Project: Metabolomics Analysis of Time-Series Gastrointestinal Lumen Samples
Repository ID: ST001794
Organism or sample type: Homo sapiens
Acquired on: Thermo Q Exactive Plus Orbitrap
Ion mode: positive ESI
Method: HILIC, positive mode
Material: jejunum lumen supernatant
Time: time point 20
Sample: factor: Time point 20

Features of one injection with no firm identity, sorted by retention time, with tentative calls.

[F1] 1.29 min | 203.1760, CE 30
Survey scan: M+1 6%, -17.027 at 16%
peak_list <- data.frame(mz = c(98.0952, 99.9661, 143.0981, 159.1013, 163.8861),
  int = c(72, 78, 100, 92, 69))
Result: The ion is C10H23N2O2+. Another ion of the same compound would help confirm this.

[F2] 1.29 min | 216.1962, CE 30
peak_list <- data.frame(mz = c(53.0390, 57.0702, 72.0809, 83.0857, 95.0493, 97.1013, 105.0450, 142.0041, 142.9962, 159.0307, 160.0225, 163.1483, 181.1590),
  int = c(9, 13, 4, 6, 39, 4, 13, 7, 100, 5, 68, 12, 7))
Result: Fragments: 163.1483 C12H19+, 95.0493 C6H7O+, 57.0702 C4H9+, 53.0390 C4H5+. Ion formula probably C12H26NO2+. Much of the strong signal is not assigned to this ion. The spectrum may be mixed.

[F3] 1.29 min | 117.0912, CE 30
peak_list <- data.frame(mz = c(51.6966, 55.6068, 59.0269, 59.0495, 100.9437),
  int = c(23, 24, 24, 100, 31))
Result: The ion is C6H13O2+. Much of the strong signal is not assigned to this ion.

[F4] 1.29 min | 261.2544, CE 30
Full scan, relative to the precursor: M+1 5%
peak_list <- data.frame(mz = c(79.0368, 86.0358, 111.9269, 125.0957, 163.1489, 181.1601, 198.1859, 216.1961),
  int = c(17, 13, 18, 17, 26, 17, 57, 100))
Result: Fragment formulas: 216.1961 C12H26NO2+, 198.1859 C12H24NO+, 125.0957 C8H13O+. Ion formula probably C14H33N2O2+. (p = 0.76)

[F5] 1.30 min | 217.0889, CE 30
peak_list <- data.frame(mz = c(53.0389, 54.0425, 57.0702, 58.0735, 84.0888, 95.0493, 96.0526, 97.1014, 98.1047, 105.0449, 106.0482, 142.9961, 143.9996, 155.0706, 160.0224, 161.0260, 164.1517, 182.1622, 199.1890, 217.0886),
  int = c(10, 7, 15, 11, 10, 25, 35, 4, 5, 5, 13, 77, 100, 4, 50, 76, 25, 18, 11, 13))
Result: Probably not a sample metabolite as such: magnesium adduct ion, MgC4H16N3O4Na+. (p = 0.55) The spectrum may be mixed.

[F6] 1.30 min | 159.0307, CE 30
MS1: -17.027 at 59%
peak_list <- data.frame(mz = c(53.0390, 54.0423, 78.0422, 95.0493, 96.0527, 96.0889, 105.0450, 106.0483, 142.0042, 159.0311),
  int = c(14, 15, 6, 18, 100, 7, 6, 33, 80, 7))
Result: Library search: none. No formula scored well. Losses from the precursor: NH3 to 142.0042. Low-mass fragments fit 95.0493 C6H7O+, 53.0390 C4H5+.

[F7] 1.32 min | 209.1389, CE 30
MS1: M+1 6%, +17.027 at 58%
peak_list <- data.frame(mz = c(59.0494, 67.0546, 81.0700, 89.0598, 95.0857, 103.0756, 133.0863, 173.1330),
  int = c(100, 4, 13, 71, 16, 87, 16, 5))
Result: Fragments: 103.0756 C5H11O2+, 95.0857 C7H11+, 89.0598 C4H9O2+, 59.0494 C3H7O+. [M+H]+ of C9H20O5, probably COCCOCCOCCOCCO. Class: Organooxygen compounds. (p = 0.82).
Structure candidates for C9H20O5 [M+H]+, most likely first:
- COCCOCCOCCOCCO: 0.82
- other: 0.18

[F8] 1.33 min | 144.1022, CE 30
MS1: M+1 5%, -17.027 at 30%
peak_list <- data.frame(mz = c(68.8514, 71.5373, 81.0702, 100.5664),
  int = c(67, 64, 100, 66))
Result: The ion is C7H14NO2+. This scan alone may not settle the call. Much of the strong signal is not assigned to this ion.
